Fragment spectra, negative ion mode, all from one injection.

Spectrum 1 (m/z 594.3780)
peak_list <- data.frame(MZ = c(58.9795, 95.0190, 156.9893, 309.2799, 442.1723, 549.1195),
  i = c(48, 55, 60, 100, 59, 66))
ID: Tentative composition C29H57NO9P-. Some main peaks are unassigned, so the spectrum may be mixed. RT = 1.4 min CE 35.

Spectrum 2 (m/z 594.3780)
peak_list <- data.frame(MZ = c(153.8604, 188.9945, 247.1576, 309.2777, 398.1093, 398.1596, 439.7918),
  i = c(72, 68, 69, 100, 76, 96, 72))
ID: Tentative composition C29H57NO9P-. The spectrum may be mixed. RT = 1.9 min CE 35.

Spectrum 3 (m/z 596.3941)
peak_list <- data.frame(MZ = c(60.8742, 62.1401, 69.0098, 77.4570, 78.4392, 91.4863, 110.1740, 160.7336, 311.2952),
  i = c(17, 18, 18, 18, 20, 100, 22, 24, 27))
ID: Tentative composition C29H59NO9P-. A better scan would help confirm this. Some main peaks are unassigned, so the spectrum may be mixed. RT = 2.0 min CE 35.

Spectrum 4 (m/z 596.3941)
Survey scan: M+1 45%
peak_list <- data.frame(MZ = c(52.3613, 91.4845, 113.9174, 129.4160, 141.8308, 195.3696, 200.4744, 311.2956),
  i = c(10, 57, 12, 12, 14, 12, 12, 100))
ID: Tentative composition C29H59NO9P-. Some main peaks are unassigned, so the spectrum may be mixed. RT = 2.2 min CE 35.

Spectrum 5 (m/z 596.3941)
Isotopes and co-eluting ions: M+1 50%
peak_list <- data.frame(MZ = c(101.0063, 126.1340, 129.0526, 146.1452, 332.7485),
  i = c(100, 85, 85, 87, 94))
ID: Tentative composition C29H59NO9P-. A better scan would help confirm this. Some main peaks are unassigned, so the spectrum may be mixed. RT = 2.6 min CE 35.

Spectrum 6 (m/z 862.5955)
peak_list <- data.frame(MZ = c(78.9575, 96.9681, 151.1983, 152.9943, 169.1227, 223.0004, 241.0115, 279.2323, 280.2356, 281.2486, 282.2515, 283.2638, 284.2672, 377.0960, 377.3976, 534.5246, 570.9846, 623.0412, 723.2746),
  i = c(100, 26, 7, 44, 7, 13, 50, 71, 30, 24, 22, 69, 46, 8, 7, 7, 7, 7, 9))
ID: Tentative composition C49H85NO9P-. Some main peaks are unassigned, so the spectrum may be mixed. The spectrum may be mixed. RT = 6.9 min CE 45.

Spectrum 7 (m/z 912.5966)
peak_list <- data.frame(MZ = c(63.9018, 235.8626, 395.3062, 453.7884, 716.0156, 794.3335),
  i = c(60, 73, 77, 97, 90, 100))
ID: Tentative composition C49H87NO12P-. Some main peaks are unassigned, so the spectrum may be mixed. RT = 13.4 min CE 45.

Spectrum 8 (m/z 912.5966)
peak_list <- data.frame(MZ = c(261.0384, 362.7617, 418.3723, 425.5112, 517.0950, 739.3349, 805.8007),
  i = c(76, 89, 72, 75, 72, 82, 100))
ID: Tentative composition C49H87NO12P-. A better scan would help confirm this. Some main peaks are unassigned, so the spectrum may be mixed. RT = 14.0 min CE 45.

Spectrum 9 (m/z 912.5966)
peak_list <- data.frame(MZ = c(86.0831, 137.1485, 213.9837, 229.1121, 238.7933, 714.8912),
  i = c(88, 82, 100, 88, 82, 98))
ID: Tentative composition C49H87NO12P-. RT = 14.6 min CE 45.

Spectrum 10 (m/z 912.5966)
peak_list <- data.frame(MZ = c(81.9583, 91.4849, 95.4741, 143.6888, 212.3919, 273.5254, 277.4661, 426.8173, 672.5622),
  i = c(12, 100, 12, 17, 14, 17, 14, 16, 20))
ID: Tentative composition C49H87NO12P-. Some main peaks are unassigned, so the spectrum may be mixed. RT = 14.8 min CE 45.

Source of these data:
Sample origin: Homo sapiens
Instrument: Thermo LTQ XL
Study design: Lipidomic profiling of lung tissue from non-small cell lung cancer patients (adenocarcinoma and squamous cell carcinoma) to find discriminant lipids. Tumor tissue was compared with paired adjacent and distant normal tissue, with discovery and validation sets.
Sample metadata: material: lung tissue; chromatography: Reversed phase; ACQUITY UPLC BEH C18 (50 x 2.1mm,1.7um)
Project: Tissue Lipidomic Profiling for Detection of Non-Small Cell Lung Cancer
Repository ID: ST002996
